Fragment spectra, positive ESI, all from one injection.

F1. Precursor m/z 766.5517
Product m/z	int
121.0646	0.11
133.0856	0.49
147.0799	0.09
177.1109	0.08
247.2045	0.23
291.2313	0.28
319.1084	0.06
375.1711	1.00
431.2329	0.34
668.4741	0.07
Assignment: Fragments with one fitting formula: 133.0856 C6H13O3+, 121.0646 C8H9O+. Possible markers: 133.0856 (polyethylene glycol unit). Retention time: 14.0 min.

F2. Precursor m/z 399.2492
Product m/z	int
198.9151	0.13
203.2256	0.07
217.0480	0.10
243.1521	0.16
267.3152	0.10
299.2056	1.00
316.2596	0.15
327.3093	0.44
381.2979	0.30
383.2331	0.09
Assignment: Best ion formula, uncertain: C18H40O7P+. A better scan would help confirm this. Retention time: 14.1 min.

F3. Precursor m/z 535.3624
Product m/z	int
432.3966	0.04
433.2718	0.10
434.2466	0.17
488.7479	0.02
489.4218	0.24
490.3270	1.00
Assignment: Ranked ion formulas (unconfirmed): C31H51O7+ (score 0.08, explains 49%). Retention time: 14.4 min.

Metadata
Source: Mus musculus
Instrument: LTQ Orbitrap Velos
Method: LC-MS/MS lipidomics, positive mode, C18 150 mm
Treatment: West Nile virus E218A mutant
Extract: MPLEx chloroform/methanol, lipid phase
Material: brain cortex
Time: 4 days
Strain: C57BL/6J
Study: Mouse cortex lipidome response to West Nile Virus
Tags: omics, lipidomics, WNV
